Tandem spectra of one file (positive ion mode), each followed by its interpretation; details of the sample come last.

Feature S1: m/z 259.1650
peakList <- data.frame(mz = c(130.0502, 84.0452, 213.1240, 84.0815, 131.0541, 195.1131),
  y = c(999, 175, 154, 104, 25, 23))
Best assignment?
Likely formula C12H22N2O4 ([M+H]+, ion C12H23N2O4+). Likely class: Carboxylic acids and derivatives. Confidence 0.73. tR 180 s.
Assigned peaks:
- 84.0452 = C4H6NO+ (loss of C8H17NO3)
- 84.0815 = C5H10N+ (loss of C7H13NO4)
- 130.0502 = C5H8NO3+ (loss of C7H15NO)
- 213.1240 = C10H17N2O3+ (loss of C2H6O)

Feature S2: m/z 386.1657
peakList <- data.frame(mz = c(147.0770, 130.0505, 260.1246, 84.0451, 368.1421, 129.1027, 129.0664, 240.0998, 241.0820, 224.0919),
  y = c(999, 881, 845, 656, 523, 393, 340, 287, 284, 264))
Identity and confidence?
Likely formula C15H23N5O7 ([M+H]+, ion C15H24N5O7+). Confidence 0.82. tR 178 s.
Assigned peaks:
- 84.0451 = C4H6NO+
- 129.0664 = C5H9N2O2+
- 129.1027 = C6H13N2O+
- 130.0505 = C5H8NO3+
- 147.0770 = C5H11N2O3+
- 224.0919 = C11H14NO4+ (loss of C4H10N4O3)
- 240.0998 = C10H14N3O4+ (loss of C5H10N2O3)
- 260.1246 = C10H18N3O5+ (loss of C5H6N2O2)

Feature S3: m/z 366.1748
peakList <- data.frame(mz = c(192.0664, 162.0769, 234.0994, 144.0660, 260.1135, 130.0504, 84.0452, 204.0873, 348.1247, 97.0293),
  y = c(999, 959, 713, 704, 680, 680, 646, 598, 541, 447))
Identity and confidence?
Small ions: 162.0769 C6H12NO4+, 144.0660 C6H10NO3+, 130.0504 C5H8NO3+, 97.0293 C5H5O2+, 84.0452 C4H6NO+. Commonly read as 84.0452 (glutamate or glutamine fragment), though other structures fit. tR 180 s.

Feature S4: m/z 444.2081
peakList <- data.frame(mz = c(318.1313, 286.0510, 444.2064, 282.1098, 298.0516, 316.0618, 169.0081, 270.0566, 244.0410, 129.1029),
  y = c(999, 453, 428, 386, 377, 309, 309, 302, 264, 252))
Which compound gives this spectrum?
Small ions: 129.1029 C6H13N2O+. tR 178 s.

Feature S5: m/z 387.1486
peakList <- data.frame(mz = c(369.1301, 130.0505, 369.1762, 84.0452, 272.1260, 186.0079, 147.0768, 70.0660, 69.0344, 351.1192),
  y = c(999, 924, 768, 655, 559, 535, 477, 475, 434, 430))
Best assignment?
Small ions: 147.0768 C5H11N2O3+, 130.0505 C5H8NO3+, 84.0452 C4H6NO+, 70.0660 C4H8N+, 69.0344 C4H5O+. Commonly read as 84.0452 (glutamate or glutamine fragment), 70.0660 (proline immonium), though other structures fit. tR 181 s.

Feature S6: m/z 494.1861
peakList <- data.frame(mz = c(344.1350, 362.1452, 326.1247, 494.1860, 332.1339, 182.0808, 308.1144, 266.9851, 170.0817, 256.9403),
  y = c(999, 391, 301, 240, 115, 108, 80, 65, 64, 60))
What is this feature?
Tentative composition C20H32NO13+. This scan alone may not settle the call. Confidence 0.65. tR 178 s.
Assigned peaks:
- 170.0817 = C8H12NO3+
- 326.1247 = C15H20NO7+ (loss of C5H12O6)
- 344.1350 = C15H22NO8+ (loss of C5H10O5)
- 362.1452 = C15H24NO9+ (loss of C5H8O4)
- 494.1860 = precursor
Candidates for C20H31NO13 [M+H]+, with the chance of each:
- Cc1ncc(COC2OC(CO)C(OC3OC(CO)C(O)C(O)C3O)C(O)C2O)c(CO)c1O, p=0.12
- other, p=0.88

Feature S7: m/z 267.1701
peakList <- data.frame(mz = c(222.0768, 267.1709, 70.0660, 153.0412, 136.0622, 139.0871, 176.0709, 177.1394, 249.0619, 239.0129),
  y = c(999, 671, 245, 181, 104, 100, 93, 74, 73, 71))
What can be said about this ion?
Small ions: 139.0871 C7H11N2O+, 70.0660 C4H8N+. Commonly read as 70.0660 (proline immonium), though other structures fit. tR 180 s.

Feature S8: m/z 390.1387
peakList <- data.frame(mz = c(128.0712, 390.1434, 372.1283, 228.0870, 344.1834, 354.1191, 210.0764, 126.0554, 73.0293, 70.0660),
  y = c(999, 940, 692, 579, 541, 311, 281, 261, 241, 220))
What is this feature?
Tentative composition C16H24NO10+. This ion alone may not settle the call. Confidence 0.74. tR 182 s.
Assigned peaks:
- 70.0660 = C4H8N+
- 73.0293 = C3H5O2+
- 126.0554 = C6H8NO2+
- 128.0712 = C6H10NO2+
- 210.0764 = C10H12NO4+ (loss of C6H12O6)
- 228.0870 = C10H14NO5+ (loss of C6H10O5)
- 354.1191 = C16H20NO8+ (loss of 2 H2O)
- 390.1434 = precursor

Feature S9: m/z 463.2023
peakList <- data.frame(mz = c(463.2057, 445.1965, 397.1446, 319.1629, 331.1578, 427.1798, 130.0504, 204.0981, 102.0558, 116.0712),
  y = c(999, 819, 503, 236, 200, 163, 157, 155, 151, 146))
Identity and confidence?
Small ions: 130.0504 C5H8NO3+, 116.0712 C5H10NO2+, 102.0558 C4H8NO2+. tR 179 s.

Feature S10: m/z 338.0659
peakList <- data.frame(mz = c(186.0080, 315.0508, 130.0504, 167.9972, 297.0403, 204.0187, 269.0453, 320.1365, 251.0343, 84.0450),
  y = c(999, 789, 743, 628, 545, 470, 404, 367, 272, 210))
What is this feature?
Small ions: 130.0504 C5H8NO3+, 84.0450 C4H6NO+. Commonly read as 84.0450 (glutamate or glutamine fragment), though other structures fit. tR 179 s.

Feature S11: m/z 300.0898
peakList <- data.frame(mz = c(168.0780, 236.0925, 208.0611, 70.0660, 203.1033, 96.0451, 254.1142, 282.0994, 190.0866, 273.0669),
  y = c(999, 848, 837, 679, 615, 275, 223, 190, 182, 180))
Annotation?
Small ions: 96.0451 C5H6NO+, 70.0660 C4H8N+. Commonly read as 70.0660 (proline immonium), though other structures fit. tR 181 s.

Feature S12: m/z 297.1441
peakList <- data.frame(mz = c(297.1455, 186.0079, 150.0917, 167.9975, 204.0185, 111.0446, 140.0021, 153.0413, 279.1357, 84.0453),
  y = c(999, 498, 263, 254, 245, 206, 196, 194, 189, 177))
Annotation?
Tentative composition C14H21N2O5+. This ion alone may not settle the call. Confidence 0.79. tR 180 s.
Assigned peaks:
- 84.0453 = C4H6NO+
- 111.0446 = C6H7O2+ (loss of C8H14N2O3)
- 150.0917 = C9H12NO+ (loss of C5H9NO4)
- 279.1357 = C14H19N2O4+ (loss of H2O)
- 297.1455 = precursor

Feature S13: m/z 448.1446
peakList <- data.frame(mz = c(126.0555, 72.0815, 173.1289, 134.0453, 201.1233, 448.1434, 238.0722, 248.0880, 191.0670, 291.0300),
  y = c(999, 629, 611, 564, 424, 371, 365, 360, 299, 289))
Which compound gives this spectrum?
Small ions: 126.0555 C6H8NO2+, 72.0815 C4H10N+. tR 178 s.

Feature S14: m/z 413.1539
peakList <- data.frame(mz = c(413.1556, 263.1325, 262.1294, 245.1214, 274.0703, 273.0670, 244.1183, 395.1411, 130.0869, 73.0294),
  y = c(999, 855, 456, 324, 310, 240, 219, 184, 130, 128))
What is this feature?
Small ions: 130.0869 C6H12NO2+. tR 178 s.

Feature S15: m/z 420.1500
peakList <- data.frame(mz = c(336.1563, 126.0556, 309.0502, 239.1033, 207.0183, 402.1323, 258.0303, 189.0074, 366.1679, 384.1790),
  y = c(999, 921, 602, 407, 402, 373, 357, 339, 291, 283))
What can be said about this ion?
Small ions: 126.0556 C6H8NO2+. tR 181 s.

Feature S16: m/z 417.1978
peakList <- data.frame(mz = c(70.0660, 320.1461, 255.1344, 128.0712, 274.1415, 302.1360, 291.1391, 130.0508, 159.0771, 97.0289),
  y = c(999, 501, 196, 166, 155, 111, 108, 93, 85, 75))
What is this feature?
Ranked ion formulas (unconfirmed): C17H29N4O8+ (score 0.85, explains 81%). Top candidate: [M+H]+ of C17H28N4O8. If C17H29N4O8+: peaks explained: 320.1461 C12H22N3O7+, 302.1360 C12H20N3O6+, 274.1415 C11H20N3O5+, 255.1344 C12H19N2O4+, 159.0771 C6H11N2O3+, 130.0508 C5H8NO3+, 128.0712 C6H10NO2+, 97.0289 C5H5O2+, 70.0660 C4H8N+. tR 181 s.

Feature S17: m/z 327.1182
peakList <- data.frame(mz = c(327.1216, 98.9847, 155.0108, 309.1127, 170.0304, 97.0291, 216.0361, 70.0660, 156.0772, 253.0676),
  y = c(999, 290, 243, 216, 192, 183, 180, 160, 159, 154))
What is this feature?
Small ions: 156.0772 C6H10N3O2+, 97.0291 C5H5O2+, 70.0660 C4H8N+. Commonly read as 70.0660 (proline immonium), though other structures fit. tR 181 s.

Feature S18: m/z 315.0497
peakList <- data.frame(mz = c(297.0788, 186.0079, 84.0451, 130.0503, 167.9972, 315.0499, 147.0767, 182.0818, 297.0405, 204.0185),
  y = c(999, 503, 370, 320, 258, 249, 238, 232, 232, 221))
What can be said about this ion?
Reads as metal adduct ion. Confidence 0.54. tR 179 s.

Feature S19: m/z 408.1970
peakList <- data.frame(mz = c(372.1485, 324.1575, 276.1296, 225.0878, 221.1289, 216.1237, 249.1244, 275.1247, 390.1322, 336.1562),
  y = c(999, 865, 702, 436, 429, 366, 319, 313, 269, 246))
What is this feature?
Not annotated. tR 182 s.

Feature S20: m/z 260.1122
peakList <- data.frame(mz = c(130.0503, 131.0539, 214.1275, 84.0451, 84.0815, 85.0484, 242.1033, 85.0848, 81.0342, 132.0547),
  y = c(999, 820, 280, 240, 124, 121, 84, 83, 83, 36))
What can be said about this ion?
Likely formula C11H17NO6 ([M+H]+, ion C11H18NO6+). Confidence 0.72. tR 180 s.
Assigned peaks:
- 81.0342 = C5H5O+ (loss of C6H13NO5)
- 84.0451 = C4H6NO+ (loss of C7H12O5)
- 84.0815 = C5H10N+ (loss of C6H8O6)
- 130.0503 = C5H8NO3+ (loss of C6H10O3)
- 242.1033 = C11H16NO5+ (loss of H2O)

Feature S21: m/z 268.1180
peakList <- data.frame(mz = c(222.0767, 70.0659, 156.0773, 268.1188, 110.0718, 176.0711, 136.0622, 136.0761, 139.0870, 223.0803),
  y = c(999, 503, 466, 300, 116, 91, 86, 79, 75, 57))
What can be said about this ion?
Tentative composition C13H18NO5+. Confidence 0.62. tR 181 s.
Assigned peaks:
- 70.0659 = C4H8N+ (loss of C9H10O5)
- 136.0761 = C8H10NO+ (loss of C5H8O4)
- 176.0711 = C10H10NO2+ (loss of C3H8O3)
- 222.0767 = C11H12NO4+ (loss of C2H6O)
- 268.1188 = precursor

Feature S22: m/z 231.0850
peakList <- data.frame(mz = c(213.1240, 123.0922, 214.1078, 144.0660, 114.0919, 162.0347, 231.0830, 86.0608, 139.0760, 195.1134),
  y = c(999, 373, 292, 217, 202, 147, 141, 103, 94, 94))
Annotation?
Small ions: 123.0922 C7H11N2+, 86.0608 C4H8NO+. tR 179 s.

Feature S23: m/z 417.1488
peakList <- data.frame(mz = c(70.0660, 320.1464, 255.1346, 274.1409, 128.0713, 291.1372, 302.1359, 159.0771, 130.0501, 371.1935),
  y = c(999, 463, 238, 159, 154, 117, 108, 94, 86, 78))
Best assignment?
Small ions: 159.0771 C6H11N2O3+, 130.0501 C5H8NO3+, 128.0713 C6H10NO2+, 70.0660 C4H8N+. Commonly read as 70.0660 (proline immonium), though other structures fit. tR 180 s.

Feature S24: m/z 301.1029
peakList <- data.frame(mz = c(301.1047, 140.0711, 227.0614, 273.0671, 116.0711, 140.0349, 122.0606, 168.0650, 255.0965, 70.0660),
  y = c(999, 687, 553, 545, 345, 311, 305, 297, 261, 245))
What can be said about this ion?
Likely formula C12H16N2O7 ([M+H]+, ion C12H17N2O7+). Confidence 0.82. tR 180 s.
Assigned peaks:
- 70.0660 = C4H8N+
- 116.0711 = C5H10NO2+ (loss of C7H7NO5)
- 122.0606 = C7H8NO+ (loss of C5H9NO6)
- 140.0349 = C6H6NO3+ (loss of C6H11NO4)
- 140.0711 = C7H10NO2+ (loss of C5H7NO5)
- 301.1047 = precursor

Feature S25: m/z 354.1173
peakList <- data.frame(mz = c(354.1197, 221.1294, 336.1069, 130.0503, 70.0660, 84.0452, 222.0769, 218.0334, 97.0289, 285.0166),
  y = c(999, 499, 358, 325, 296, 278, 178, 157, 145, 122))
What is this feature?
Neutral losses: C5H8O4 to 222.0769. Small ions: 130.0503 C5H8NO3+, 97.0289 C5H5O2+, 84.0452 C4H6NO+, 70.0660 C4H8N+. Commonly read as 84.0452 (glutamate or glutamine fragment), 70.0660 (proline immonium), though other structures fit. tR 180 s.

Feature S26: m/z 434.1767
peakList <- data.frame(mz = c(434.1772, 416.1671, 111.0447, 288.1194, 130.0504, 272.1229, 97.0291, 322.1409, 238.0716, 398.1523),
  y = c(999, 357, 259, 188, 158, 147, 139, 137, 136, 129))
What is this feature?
Neutral losses: H2O to 416.1671, C6H10O4 to 288.1194. Ranked ion formulas (unconfirmed): C17H28N3O10+ (score 0.86, explains 87%). Top candidate: [M+H]+ of C17H27N3O10. If C17H28N3O10+: peaks explained: 416.1671 C17H26N3O9+, 322.1409 C15H20N3O5+, 288.1194 C11H18N3O6+, 238.0716 C11H12NO5+, 130.0504 C5H8NO3+, 111.0447 C6H7O2+, 97.0291 C5H5O2+. tR 182 s.

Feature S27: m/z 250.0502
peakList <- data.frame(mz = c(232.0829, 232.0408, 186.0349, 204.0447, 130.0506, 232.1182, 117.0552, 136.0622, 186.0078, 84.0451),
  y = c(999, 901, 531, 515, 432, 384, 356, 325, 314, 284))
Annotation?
Neutral losses: H2O to 232.0408, CH2O2 to 204.0447, CH2O2 + H2O to 186.0349. Small ions: 136.0622 C5H6N5+, 130.0506 C5H8NO3+, 117.0552 C5H9O3+, 84.0451 C4H6NO+. Commonly read as 136.0622 (protonated adenine), 84.0451 (glutamate or glutamine fragment), though other structures fit. tR 181 s.

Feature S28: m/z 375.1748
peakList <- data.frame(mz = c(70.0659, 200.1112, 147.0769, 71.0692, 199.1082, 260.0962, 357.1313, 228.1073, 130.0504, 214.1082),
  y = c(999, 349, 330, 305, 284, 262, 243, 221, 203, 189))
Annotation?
Small ions: 147.0769 C5H11N2O3+, 130.0504 C5H8NO3+, 70.0659 C4H8N+. Commonly read as 70.0659 (proline immonium), though other structures fit. tR 182 s.

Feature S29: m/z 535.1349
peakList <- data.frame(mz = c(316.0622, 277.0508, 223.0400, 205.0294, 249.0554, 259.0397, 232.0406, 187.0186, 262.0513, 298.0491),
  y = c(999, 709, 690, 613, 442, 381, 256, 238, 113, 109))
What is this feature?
Ranked ion formulas (unconfirmed): C27H23N2O10+ (score 0.24, explains 88%). tR 179 s.

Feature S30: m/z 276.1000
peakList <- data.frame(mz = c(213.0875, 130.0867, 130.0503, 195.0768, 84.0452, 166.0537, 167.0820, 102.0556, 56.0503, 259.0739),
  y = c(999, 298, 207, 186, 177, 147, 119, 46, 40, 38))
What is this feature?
Small ions: 167.0820 C8H11N2O2+, 130.0867 C6H12NO2+, 130.0503 C5H8NO3+, 84.0452 C4H6NO+. Commonly read as 84.0452 (glutamate or glutamine fragment), though other structures fit. tR 179 s.

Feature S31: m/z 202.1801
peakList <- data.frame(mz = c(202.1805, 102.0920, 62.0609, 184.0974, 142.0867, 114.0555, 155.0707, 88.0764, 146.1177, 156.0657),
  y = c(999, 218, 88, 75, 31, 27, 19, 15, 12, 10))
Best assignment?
Tentatively 4-Hydroxy-1-(2-hydroxyethyl)-2,2,6,6-tetramethylpiperidine, CC1(C)CC(O)CC(C)(C)N1CCO (C11H23NO2, [M+H]+). Confidence 0.61. tR 181 s.
Assigned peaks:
- 62.0609 = C2H8NO+ (loss of C9H16O)
- 88.0764 = C4H10NO+ (loss of C7H14O)
- 102.0920 = C5H12NO+ (loss of C6H12O)
- 146.1177 = C7H16NO2+ (loss of C4H8)
- 202.1805 = precursor
Candidates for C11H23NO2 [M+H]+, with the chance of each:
- 4-Hydroxy-1-(2-hydroxyethyl)-2,2,6,6-tetramethylpiperidine, CC1(C)CC(O)CC(C)(C)N1CCO, p=0.61
- 1-(methoxymethyl)-2,2,6,6-tetramethylpiperidin-4-ol, COCN1C(C)(C)CC(O)CC1(C)C, p=0.03
- other, p=0.36

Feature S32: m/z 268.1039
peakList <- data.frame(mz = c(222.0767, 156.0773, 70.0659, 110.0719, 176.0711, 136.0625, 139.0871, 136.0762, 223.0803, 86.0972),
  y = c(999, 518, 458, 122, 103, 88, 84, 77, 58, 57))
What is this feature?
Likely formula C10H13N5O4 ([M+H]+, ion C10H14N5O4+). Confidence 0.78. tR 181 s.
Assigned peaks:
- 70.0659 = C4H8N+ (loss of C6H6N4O4)
- 110.0719 = C5H8N3+ (loss of C5H6N2O4)
- 136.0625 = C5H6N5+ (loss of C5H8O4)
- 136.0762 = C8H10NO+ (loss of C2H4N4O3)
- 139.0871 = C7H11N2O+ (loss of C3H3N3O3)
- 156.0773 = C6H10N3O2+ (loss of C4H4N2O2)
- 222.0767 = C9H10N4O3+•

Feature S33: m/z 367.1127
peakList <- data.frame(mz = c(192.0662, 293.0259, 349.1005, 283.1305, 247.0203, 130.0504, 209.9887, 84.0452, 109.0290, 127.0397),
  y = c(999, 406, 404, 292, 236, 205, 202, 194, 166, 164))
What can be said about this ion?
Small ions: 130.0504 C5H8NO3+, 127.0397 C6H7O3+, 109.0290 C6H5O2+, 84.0452 C4H6NO+. Commonly read as 84.0452 (glutamate or glutamine fragment), though other structures fit. tR 180 s.

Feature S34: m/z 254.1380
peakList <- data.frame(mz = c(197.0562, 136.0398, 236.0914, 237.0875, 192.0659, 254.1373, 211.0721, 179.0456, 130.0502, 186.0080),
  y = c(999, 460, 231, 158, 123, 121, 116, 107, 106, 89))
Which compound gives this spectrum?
Small ions: 130.0502 C5H8NO3+. tR 180 s.

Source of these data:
Source given for the study: cereal vinegar sediment (food)
Acquired on: Q Exactive HF-X
Material: cereal vinegar sediment
Extract: 80% methanol
Method: positive mode, HSS T3, Q Exactive HF-X
Title: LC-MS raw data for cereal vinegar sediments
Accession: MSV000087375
